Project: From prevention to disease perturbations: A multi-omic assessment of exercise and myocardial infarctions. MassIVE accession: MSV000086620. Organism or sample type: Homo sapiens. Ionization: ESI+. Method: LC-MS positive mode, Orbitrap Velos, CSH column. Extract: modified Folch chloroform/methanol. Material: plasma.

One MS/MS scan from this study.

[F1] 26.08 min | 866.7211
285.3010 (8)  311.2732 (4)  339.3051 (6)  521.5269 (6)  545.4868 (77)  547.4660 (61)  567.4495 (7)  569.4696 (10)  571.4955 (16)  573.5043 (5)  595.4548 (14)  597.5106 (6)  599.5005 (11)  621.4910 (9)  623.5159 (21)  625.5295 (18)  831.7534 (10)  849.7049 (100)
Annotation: Ion formula C55H96NO6+; adduct and structure open.
